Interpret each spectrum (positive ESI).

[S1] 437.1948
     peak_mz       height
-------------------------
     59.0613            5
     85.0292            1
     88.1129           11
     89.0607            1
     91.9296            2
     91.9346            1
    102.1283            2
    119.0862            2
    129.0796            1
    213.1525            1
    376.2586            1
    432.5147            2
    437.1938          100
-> Small ions: 119.0862 C9H11+, 102.1283 C6H16N+, 89.0607 C4H9O2+, 88.1129 C5H14N+, 85.0292 C4H5O2+, 59.0613 C2H7N2+. No confident formula. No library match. Retention time: 2.6 min.

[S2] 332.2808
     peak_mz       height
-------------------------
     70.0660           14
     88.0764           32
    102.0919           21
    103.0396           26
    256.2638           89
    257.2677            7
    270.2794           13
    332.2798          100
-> Best ion formula, uncertain: C18H38NO4+. Retention time: 2.7 min.
Peaks: m/z 332.2798 C18H38NO4+ (precursor) | m/z 270.2794 C17H36NO+ (CH2O3 lost) | m/z 256.2638 C16H34NO+ (C2H4O3 lost) | m/z 103.0396 C4H7O3+ | m/z 102.0919 C5H12NO+ | m/z 88.0764 C4H10NO+ | m/z 70.0660 C4H8N+

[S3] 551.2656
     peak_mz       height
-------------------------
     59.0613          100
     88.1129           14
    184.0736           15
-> Small ions: 88.1129 C5H14N+, 59.0613 C2H7N2+. No confident formula. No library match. Retention time: 2.5 min.

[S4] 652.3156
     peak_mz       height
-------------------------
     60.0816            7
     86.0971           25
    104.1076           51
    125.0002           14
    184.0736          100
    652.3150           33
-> Small ions: 104.1076 C5H14NO+, 86.0971 C5H12N+, 60.0816 C3H10N+. Often a marker: 104.1076 (choline); isomers are possible. No confident formula. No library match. Retention time: 2.6 min.

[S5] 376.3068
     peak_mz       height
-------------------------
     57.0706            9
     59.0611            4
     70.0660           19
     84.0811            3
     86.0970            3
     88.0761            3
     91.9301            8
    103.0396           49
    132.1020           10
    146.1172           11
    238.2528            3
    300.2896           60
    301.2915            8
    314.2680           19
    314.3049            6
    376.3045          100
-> Likely formula C20H41NO5 ([M+H]+, ion C20H42NO5+). Retention time: 2.6 min.
Peaks: m/z 376.3045 C20H42NO5+ (precursor) | m/z 314.3049 C19H40NO2+ (CH2O3 lost) | m/z 314.2680 C18H36NO3+ (C2H6O2 lost) | m/z 300.2896 C18H38NO2+ (C2H4O3 lost) | m/z 238.2528 C16H32N+ | m/z 146.1172 C7H16NO2+ | m/z 132.1020 C6H14NO2+ | m/z 103.0396 C4H7O3+ | m/z 88.0761 C4H10NO+ | m/z 86.0970 C5H12N+ | m/z 84.0811 C5H10N+ | m/z 70.0660 C4H8N+ | m/z 57.0706 C4H9+

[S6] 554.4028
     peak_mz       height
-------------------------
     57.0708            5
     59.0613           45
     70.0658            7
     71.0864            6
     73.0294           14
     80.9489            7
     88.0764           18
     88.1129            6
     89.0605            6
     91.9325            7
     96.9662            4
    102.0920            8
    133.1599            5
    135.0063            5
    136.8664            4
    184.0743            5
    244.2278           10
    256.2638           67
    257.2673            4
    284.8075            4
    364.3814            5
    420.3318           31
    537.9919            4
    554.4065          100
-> Small ions: 89.0605 C4H9O2+, 88.1129 C5H14N+, 88.0764 C4H10NO+, 73.0294 C3H5O2+, 71.0864 C5H11+, 70.0658 C4H8N+, 59.0613 C2H7N2+, 57.0708 C4H9+. No confident formula. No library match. Retention time: 2.6 min.

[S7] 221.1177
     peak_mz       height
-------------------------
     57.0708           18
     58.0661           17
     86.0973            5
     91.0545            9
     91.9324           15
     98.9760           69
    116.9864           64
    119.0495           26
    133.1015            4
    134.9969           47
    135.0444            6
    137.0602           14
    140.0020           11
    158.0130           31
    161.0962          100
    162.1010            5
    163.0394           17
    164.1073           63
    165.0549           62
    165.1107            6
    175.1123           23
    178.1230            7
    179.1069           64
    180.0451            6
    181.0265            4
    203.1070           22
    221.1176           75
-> Likely formula C13H16O3 ([M+H]+, ion C13H17O3+). Retention time: 2.6 min.
Peaks: m/z 221.1176 C13H17O3+ (precursor) | m/z 203.1070 C13H15O2+ (H2O lost) | m/z 179.1069 C11H15O2+ (C2H2O lost) | m/z 175.1123 C12H15O+ (CH2O2 lost) | m/z 165.0549 C9H9O3+ (C4H8 lost) | m/z 163.0394 C9H7O3+ (C4H10 lost) | m/z 161.0962 C11H13O+ (C2H4O2 lost) | m/z 137.0602 C8H9O2+ (C5H8O lost) | m/z 135.0444 C8H7O2+ (C5H10O lost) | m/z 133.1015 C10H13+ (C3H4O3 lost) | m/z 119.0495 C8H7O+ | m/z 91.0545 C7H7+ | m/z 57.0708 C4H9+

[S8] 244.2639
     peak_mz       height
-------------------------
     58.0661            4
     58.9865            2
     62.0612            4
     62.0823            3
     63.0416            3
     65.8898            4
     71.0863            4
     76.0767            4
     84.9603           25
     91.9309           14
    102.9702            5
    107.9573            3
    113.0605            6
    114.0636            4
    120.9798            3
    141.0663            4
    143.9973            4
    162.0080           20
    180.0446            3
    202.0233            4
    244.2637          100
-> Best ion formula, uncertain: C15H34NO+. Retention time: 2.5 min.

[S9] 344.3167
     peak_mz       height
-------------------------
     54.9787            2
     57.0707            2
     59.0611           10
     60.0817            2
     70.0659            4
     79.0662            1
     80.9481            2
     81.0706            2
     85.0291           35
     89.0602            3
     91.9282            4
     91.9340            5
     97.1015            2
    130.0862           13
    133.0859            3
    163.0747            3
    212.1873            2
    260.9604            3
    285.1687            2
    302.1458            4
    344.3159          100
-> Best ion formula, uncertain: C20H42NO3+. This scan alone may not settle the call. Retention time: 2.6 min.
Peaks: m/z 344.3159 C20H42NO3+ (precursor) | m/z 130.0862 C6H12NO2+ | m/z 97.1015 C7H13+ | m/z 85.0291 C4H5O2+ | m/z 81.0706 C6H9+ | m/z 70.0659 C4H8N+ | m/z 60.0817 C3H10N+ | m/z 57.0707 C4H9+

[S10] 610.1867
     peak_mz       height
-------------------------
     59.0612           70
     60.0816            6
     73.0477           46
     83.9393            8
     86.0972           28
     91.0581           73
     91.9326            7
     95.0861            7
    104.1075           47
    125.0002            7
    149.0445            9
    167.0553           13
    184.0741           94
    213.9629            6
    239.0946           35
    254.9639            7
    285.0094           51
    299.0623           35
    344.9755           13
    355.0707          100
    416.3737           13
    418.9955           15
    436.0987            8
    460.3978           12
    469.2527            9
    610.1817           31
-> Reads as siloxane background ion. This scan alone may not settle the call. Retention time: 2.6 min.

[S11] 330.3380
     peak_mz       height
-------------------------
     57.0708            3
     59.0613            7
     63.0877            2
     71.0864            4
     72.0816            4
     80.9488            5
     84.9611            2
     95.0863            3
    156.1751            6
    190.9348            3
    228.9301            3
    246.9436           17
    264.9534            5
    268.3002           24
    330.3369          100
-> [M+H]+ of C20H43NO2; best candidate, uncertain: 2-[2-(dioctylamino)ethoxy]ethanol, CCCCCCCCN(CCCCCCCC)CCOCCO. Retention time: 2.5 min.
Peaks: m/z 330.3369 C20H44NO2+ (precursor) | m/z 268.3002 C18H38N+ (C2H6O2 lost) | m/z 156.1751 C10H22N+ | m/z 95.0863 C7H11+ | m/z 72.0816 C4H10N+ | m/z 71.0864 C5H11+ | m/z 57.0708 C4H9+
Candidates for C20H43NO2 [M+H]+, with the chance of each: 2-[2-(dioctylamino)ethoxy]ethanol, CCCCCCCCN(CCCCCCCC)CCOCCO (60%) | not listed (40%)

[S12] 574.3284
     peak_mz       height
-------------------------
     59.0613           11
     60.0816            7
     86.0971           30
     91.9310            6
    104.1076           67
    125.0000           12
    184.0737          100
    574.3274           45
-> Best ion formula, uncertain: C26H54ClNO8P+. This scan alone may not settle the call. Retention time: 2.5 min.
Peaks: m/z 574.3274 C26H54ClNO8P+ (precursor) | m/z 104.1076 C5H14NO+ | m/z 86.0971 C5H12N+ | m/z 60.0816 C3H10N+
Candidates for C26H54ClNO8P [M]+, with the chance of each: CCCCCCCCC(O)C(Cl)CCCCCCCC(=O)OC(CO)CO[P+]([O-])(O)OCC[N+](C)(C)C (12%) | not listed (88%)

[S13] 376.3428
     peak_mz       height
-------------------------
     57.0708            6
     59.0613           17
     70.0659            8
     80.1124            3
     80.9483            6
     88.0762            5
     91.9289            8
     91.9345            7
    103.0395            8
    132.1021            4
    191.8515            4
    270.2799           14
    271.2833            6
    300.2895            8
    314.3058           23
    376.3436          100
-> Likely formula C21H45NO4 ([M+H]+, ion C21H46NO4+). Retention time: 2.5 min.
Peaks: m/z 376.3436 C21H46NO4+ (precursor) | m/z 314.3058 C19H40NO2+ (C2H6O2 lost) | m/z 300.2895 C18H38NO2+ (C3H8O2 lost) | m/z 270.2799 C17H36NO+ | m/z 132.1021 C6H14NO2+ | m/z 103.0395 C4H7O3+ | m/z 88.0762 C4H10NO+ | m/z 70.0659 C4H8N+ | m/z 57.0708 C4H9+
Candidates for C21H45NO4 [M+H]+, with the chance of each: CCCCCCCCCCCCCN(CCOCCO)CCOCCO (in silico) (20%) | not listed (80%)

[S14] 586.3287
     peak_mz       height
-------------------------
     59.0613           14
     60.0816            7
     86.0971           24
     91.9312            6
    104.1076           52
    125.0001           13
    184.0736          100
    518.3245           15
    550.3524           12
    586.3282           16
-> Mass differences fit HCl to 550.3524. Small ions: 104.1076 C5H14NO+, 86.0971 C5H12N+, 60.0816 C3H10N+, 59.0613 C2H7N2+. Often a marker: 104.1076 (choline); isomers are possible. No confident formula. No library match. Retention time: 2.6 min.

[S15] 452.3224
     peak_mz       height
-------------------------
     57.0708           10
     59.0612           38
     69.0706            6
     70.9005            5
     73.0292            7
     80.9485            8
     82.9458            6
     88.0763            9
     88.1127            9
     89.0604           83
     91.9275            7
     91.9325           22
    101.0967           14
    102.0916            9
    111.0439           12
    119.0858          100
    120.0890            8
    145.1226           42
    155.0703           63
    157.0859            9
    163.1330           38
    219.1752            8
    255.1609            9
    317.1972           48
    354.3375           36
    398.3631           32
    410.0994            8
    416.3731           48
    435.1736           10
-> [M+NH4]+ of C22H42O8; best candidate, uncertain: Bis[2-(2-butoxyethoxy)ethyl] hexandioate, CCCCOCCOCCOC(=O)CCCCC(=O)OCCOCCOCCCC. Retention time: 2.5 min.
Peaks: m/z 219.1752 C15H23O+ | m/z 163.1330 C8H19O3+ | m/z 157.0859 C8H13O3+ | m/z 155.0703 C8H11O3+ | m/z 145.1226 C8H17O2+ | m/z 119.0858 C9H11+ | m/z 111.0439 C6H7O2+ | m/z 101.0967 C6H13O+ | m/z 89.0604 C4H9O2+ | m/z 73.0292 C3H5O2+ | m/z 69.0706 C5H9+ | m/z 57.0708 C4H9+
Candidates for C22H42O8 [M+NH4]+, with the chance of each: Bis[2-(2-butoxyethoxy)ethyl] hexandioate, CCCCOCCOCCOC(=O)CCCCC(=O)OCCOCCOCCCC (59%) | bis[2-(2-butoxyethoxy)ethyl] 2-methylpentanedioate, CCCCOCCOCCOC(=O)CCC(C)C(=O)OCCOCCOCCCC (4%) | bis[2-[2-(2-methylpropoxy)ethoxy]ethyl] hexanedioate, CC(C)COCCOCCOC(=O)CCCCC(=O)OCCOCCOCC(C)C (4%) | bis[2-(2-butoxyethoxy)ethyl] 2-propylpropanedioate, CCCCOCCOCCOC(=O)C(CCC)C(=O)OCCOCCOCCCC (3%) | bis[2-(2-butoxyethoxy)ethyl] 3-methylpentanedioate, CCCCOCCOCCOC(=O)CC(C)CC(=O)OCCOCCOCCCC (3%) | not listed (27%)

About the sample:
Organism: Homo sapiens
Instrument: Q-Exactive
Study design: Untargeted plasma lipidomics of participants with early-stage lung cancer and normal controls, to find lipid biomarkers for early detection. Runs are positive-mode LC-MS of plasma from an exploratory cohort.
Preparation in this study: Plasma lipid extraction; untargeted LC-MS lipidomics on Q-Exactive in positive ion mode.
Clinical group: early-stage lung cancer
Material: plasma
Method: positive mode LC-MS, Q-Exactive
Project: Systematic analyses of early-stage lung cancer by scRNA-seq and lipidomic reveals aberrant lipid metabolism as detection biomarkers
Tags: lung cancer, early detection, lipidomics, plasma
